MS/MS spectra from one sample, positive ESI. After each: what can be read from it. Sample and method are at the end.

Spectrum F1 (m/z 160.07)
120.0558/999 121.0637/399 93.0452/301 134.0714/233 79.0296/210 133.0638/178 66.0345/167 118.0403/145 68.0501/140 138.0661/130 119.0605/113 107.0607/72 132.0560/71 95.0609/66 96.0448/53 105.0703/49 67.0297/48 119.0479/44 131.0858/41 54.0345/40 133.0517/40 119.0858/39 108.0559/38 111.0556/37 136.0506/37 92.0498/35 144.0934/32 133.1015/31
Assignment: Unassigned. tR 9.5 min.

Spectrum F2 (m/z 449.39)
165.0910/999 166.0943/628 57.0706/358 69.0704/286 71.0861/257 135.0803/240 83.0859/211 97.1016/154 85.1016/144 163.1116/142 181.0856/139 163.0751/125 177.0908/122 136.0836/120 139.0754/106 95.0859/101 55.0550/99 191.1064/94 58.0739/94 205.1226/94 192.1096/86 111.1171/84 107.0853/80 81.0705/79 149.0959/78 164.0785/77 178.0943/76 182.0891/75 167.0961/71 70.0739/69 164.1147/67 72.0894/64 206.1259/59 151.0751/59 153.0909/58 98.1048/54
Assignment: Small ions: 135.0803 C9H11O+, 111.1171 C8H15+, 107.0853 C8H11+, 97.1016 C7H13+, 95.0859 C7H11+, 85.1016 C6H13+, 83.0859 C6H11+, 81.0705 C6H9+, 71.0861 C5H11+, 69.0704 C5H9+. tR 9.6 min.

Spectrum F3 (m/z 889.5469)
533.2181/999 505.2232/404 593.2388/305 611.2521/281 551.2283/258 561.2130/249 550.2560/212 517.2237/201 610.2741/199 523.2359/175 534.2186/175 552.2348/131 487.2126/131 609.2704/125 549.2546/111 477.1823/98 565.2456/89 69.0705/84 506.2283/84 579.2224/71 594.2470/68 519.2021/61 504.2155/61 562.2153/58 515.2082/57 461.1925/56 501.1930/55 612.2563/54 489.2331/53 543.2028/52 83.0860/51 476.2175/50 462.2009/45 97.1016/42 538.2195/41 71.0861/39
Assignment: Small ions: 83.0860 C6H11+, 69.0705 C5H9+. tR 11.0 min.

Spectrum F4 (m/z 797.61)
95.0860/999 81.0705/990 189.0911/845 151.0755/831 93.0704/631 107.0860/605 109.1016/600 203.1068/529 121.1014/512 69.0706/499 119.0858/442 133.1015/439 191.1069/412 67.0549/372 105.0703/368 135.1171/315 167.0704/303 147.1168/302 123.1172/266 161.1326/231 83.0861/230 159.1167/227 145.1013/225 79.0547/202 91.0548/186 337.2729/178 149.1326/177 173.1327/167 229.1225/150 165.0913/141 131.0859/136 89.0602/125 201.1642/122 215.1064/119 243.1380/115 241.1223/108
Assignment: Small ions: 173.1327 C13H17+, 161.1326 C12H17+, 159.1167 C12H15+, 149.1326 C11H17+, 147.1168 C11H15+, 145.1013 C11H13+, 135.1171 C10H15+, 133.1015 C10H13+, 131.0859 C10H11+, 123.1172 C9H15+, 119.0858 C9H11+, 109.1016 C8H13+, 107.0860 C8H11+, 105.0703 C8H9+, 95.0860 C7H11+, 93.0704 C7H9+, 91.0548 C7H7+, 89.0602 C4H9O2+, 83.0861 C6H11+, 81.0705 C6H9+, 79.0547 C6H7+. Commonly read as 91.0548 (benzyl or tropylium), though other structures fit. tR 9.3 min.

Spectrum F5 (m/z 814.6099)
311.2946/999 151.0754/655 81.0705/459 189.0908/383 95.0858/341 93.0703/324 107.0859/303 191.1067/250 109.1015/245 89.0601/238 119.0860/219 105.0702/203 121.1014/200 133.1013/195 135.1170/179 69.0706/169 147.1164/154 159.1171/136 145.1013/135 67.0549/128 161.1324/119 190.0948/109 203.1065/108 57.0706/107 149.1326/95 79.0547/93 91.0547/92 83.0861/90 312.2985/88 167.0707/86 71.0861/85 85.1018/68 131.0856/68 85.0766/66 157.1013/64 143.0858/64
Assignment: Small ions: 167.0707 C9H11O3+, 161.1324 C12H17+, 159.1171 C12H15+, 157.1013 C12H13+, 149.1326 C11H17+, 145.1013 C11H13+, 143.0858 C11H11+, 135.1170 C10H15+, 133.1013 C10H13+, 131.0856 C10H11+, 119.0860 C9H11+, 109.1015 C8H13+, 107.0859 C8H11+, 105.0702 C8H9+, 95.0858 C7H11+, 93.0703 C7H9+, 91.0547 C7H7+, 89.0601 C4H9O2+, 85.1018 C6H13+, 85.0766 C4H9N2+, 83.0861 C6H11+, 81.0705 C6H9+, 79.0547 C6H7+, 71.0861 C5H11+, 57.0706 C4H9+. Commonly read as 89.0601 (polyethylene glycol unit), though other structures fit. tR 9.2 min.

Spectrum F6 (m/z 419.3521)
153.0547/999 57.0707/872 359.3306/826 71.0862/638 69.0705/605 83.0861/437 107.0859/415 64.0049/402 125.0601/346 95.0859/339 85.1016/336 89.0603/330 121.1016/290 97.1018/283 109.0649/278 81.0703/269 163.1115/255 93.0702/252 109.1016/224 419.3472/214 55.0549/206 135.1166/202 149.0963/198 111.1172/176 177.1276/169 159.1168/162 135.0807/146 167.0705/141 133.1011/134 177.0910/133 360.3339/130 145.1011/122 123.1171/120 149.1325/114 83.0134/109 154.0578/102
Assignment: Small ions: 159.1168 C12H15+, 153.0547 C8H9O3+, 149.1325 C11H17+, 149.0963 C10H13O+, 145.1011 C11H13+, 135.1166 C10H15+, 135.0807 C9H11O+, 133.1011 C10H13+, 125.0601 C7H9O2+, 123.1171 C9H15+, 111.1172 C8H15+, 109.1016 C8H13+, 109.0649 C7H9O+, 107.0859 C8H11+, 97.1018 C7H13+, 95.0859 C7H11+, 93.0702 C7H9+, 89.0603 C4H9O2+, 85.1016 C6H13+, 83.0861 C6H11+, 83.0134 C4H3O2+, 81.0703 C6H9+, 71.0862 C5H11+, 69.0705 C5H9+. Commonly read as 89.0603 (polyethylene glycol unit), though other structures fit. tR 9.1 min.

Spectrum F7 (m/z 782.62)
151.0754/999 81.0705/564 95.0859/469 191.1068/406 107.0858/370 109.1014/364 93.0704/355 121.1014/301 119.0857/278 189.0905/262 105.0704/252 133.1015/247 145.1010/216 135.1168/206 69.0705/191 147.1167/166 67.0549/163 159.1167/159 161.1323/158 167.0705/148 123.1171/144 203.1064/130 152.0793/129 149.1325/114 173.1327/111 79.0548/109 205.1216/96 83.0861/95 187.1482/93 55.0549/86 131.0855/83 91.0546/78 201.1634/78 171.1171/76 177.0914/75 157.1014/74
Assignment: Small ions: 173.1327 C13H17+, 171.1171 C13H15+, 161.1323 C12H17+, 159.1167 C12H15+, 157.1014 C12H13+, 149.1325 C11H17+, 147.1167 C11H15+, 145.1010 C11H13+, 135.1168 C10H15+, 133.1015 C10H13+, 131.0855 C10H11+, 123.1171 C9H15+, 119.0857 C9H11+, 109.1014 C8H13+, 107.0858 C8H11+, 105.0704 C8H9+, 95.0859 C7H11+, 93.0704 C7H9+, 91.0546 C7H7+, 83.0861 C6H11+, 81.0705 C6H9+, 79.0548 C6H7+, 69.0705 C5H9+, 67.0549 C5H7+, 55.0549 C4H7+. tR 9.5 min.

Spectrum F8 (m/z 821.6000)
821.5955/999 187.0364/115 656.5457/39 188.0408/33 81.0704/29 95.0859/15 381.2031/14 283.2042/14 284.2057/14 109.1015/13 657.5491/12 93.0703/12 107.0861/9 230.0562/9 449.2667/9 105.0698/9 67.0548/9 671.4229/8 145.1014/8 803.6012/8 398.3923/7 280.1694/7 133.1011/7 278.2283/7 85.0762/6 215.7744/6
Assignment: Small ions: 145.1014 C11H13+, 133.1011 C10H13+, 109.1015 C8H13+, 107.0861 C8H11+, 105.0698 C8H9+, 95.0859 C7H11+, 93.0703 C7H9+, 85.0762 C4H9N2+, 81.0704 C6H9+, 67.0548 C5H7+. tR 10.9 min.

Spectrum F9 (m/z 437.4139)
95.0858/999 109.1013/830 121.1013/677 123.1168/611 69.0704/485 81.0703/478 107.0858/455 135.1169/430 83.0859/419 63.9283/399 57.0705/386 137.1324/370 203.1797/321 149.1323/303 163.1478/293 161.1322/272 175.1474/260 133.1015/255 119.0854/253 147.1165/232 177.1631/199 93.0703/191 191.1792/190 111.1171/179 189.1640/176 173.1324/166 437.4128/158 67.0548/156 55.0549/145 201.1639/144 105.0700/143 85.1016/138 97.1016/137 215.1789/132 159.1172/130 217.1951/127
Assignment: Small ions: 173.1324 C13H17+, 159.1172 C12H15+, 149.1323 C11H17+, 137.1324 C10H17+, 135.1169 C10H15+, 133.1015 C10H13+, 123.1168 C9H15+, 119.0854 C9H11+, 111.1171 C8H15+, 109.1013 C8H13+, 107.0858 C8H11+, 105.0700 C8H9+, 97.1016 C7H13+, 95.0858 C7H11+, 93.0703 C7H9+, 85.1016 C6H13+, 83.0859 C6H11+, 81.0703 C6H9+, 69.0704 C5H9+, 67.0548 C5H7+, 57.0705 C4H9+, 55.0549 C4H7+. tR 10.2 min.

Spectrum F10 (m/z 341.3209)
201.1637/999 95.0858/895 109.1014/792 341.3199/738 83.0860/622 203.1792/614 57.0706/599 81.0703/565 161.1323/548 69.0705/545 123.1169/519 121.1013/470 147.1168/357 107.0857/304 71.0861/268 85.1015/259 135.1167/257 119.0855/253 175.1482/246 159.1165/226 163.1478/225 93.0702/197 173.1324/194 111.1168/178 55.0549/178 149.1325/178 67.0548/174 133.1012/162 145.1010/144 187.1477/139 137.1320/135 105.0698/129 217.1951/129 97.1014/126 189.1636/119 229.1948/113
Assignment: Small ions: 173.1324 C13H17+, 161.1323 C12H17+, 149.1325 C11H17+, 147.1168 C11H15+, 145.1010 C11H13+, 135.1167 C10H15+, 133.1012 C10H13+, 123.1169 C9H15+, 119.0855 C9H11+, 111.1168 C8H15+, 109.1014 C8H13+, 107.0857 C8H11+, 105.0698 C8H9+, 97.1014 C7H13+, 95.0858 C7H11+, 93.0702 C7H9+, 85.1015 C6H13+, 83.0860 C6H11+, 81.0703 C6H9+, 71.0861 C5H11+, 69.0705 C5H9+, 67.0548 C5H7+. tR 10.2 min.

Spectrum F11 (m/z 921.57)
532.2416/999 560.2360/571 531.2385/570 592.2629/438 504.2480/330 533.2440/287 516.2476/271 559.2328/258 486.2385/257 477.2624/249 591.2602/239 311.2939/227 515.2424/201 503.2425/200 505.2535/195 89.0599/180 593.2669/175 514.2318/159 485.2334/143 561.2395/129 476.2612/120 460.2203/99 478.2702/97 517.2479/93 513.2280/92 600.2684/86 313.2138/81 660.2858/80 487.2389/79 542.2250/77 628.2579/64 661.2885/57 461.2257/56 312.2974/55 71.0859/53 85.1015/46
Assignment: Small ions: 89.0599 C4H9O2+, 71.0859 C5H11+. Commonly read as 89.0599 (polyethylene glycol unit), though other structures fit. tR 10.7 min.

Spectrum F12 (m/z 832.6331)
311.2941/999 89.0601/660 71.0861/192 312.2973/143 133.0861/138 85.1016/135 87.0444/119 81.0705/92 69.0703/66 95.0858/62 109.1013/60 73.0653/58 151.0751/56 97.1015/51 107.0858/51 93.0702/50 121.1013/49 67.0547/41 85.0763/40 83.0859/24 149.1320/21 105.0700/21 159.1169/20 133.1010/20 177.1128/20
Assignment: Small ions: 133.0861 C6H13O3+, 109.1013 C8H13+, 107.0858 C8H11+, 97.1015 C7H13+, 95.0858 C7H11+, 93.0702 C7H9+, 89.0601 C4H9O2+, 87.0444 C4H7O2+, 85.1016 C6H13+, 81.0705 C6H9+, 73.0653 C4H9O+, 71.0861 C5H11+, 69.0703 C5H9+. Commonly read as 89.0601 (polyethylene glycol unit), though other structures fit. tR 9.2 min.

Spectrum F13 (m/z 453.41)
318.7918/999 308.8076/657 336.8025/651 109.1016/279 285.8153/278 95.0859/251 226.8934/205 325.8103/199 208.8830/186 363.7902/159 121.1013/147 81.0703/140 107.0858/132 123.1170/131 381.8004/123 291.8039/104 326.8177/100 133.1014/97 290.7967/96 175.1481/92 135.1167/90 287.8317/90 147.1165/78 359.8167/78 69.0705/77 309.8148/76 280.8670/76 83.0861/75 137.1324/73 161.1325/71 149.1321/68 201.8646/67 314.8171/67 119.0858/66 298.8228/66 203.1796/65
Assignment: Small ions: 161.1325 C12H17+, 137.1324 C10H17+, 135.1167 C10H15+, 133.1014 C10H13+, 123.1170 C9H15+, 119.0858 C9H11+, 109.1016 C8H13+, 107.0858 C8H11+, 95.0859 C7H11+, 83.0861 C6H11+, 81.0703 C6H9+, 69.0705 C5H9+. tR 9.5 min.

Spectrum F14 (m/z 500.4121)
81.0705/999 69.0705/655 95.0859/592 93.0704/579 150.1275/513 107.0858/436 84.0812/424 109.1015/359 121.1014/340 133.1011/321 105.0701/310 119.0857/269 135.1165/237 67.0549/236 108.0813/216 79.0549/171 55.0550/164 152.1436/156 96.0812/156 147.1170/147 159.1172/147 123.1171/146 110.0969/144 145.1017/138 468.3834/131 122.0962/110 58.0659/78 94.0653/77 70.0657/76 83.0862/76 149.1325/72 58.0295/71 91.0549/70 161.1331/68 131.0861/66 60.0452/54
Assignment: Small ions: 161.1331 C12H17+, 159.1172 C12H15+, 152.1436 C10H18N+, 150.1275 C10H16N+, 149.1325 C11H17+, 147.1170 C11H15+, 145.1017 C11H13+, 133.1011 C10H13+, 131.0861 C10H11+, 123.1171 C9H15+, 122.0962 C8H12N+, 119.0857 C9H11+, 110.0969 C7H12N+, 109.1015 C8H13+, 108.0813 C7H10N+, 107.0858 C8H11+, 105.0701 C8H9+, 96.0812 C6H10N+, 95.0859 C7H11+, 94.0653 C6H8N+, 93.0704 C7H9+, 91.0549 C7H7+, 84.0812 C5H10N+, 83.0862 C6H11+, 81.0705 C6H9+, 79.0549 C6H7+, 70.0657 C4H8N+, 69.0705 C5H9+, 67.0549 C5H7+. Commonly read as 84.0812 (lysine or pipecolate immonium), though other structures fit. tR 8.9 min.

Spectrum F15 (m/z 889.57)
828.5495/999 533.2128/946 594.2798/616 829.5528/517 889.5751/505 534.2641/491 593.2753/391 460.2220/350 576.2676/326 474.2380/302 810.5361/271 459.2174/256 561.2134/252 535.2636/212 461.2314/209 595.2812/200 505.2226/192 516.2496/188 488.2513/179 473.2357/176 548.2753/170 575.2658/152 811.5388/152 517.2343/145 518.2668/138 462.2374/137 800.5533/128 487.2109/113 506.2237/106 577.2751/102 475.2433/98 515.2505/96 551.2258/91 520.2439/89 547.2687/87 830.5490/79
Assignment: No annotation. tR 10.8 min.

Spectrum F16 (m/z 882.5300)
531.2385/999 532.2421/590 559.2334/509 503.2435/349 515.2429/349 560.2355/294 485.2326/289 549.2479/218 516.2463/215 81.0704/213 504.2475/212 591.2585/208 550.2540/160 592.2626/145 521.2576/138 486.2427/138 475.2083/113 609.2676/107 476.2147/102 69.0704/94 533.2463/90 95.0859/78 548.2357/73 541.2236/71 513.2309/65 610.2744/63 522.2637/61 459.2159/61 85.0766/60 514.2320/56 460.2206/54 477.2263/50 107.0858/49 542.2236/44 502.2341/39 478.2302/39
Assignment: Small ions: 95.0859 C7H11+, 85.0766 C4H9N2+, 81.0704 C6H9+, 69.0704 C5H9+. tR 10.3 min.

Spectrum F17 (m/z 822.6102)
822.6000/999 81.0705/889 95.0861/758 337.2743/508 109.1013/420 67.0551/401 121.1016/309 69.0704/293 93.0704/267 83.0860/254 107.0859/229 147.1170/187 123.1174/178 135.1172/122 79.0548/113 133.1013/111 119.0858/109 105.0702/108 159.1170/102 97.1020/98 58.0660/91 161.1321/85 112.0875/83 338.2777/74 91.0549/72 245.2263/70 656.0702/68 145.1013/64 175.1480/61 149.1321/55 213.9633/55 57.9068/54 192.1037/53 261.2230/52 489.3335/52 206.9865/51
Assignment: Small ions: 159.1170 C12H15+, 147.1170 C11H15+, 145.1013 C11H13+, 135.1172 C10H15+, 133.1013 C10H13+, 123.1174 C9H15+, 119.0858 C9H11+, 112.0875 C5H10N3+, 109.1013 C8H13+, 107.0859 C8H11+, 105.0702 C8H9+, 95.0861 C7H11+, 93.0704 C7H9+, 91.0549 C7H7+, 83.0860 C6H11+, 81.0705 C6H9+, 79.0548 C6H7+, 69.0704 C5H9+. tR 9.3 min.

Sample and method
Source: Euphorbiaceae
Acquired on: Q-Exactive Plus
Preparation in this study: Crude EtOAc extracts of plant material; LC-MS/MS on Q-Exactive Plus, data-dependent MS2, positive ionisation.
Material: plant crude extract
Method: Q-Exactive Plus, ddMS2, positive mode
Extract: ethyl acetate
Setting: New Caledonia
Dataset: New Caledonian Euphorbiaceae part2
MassIVE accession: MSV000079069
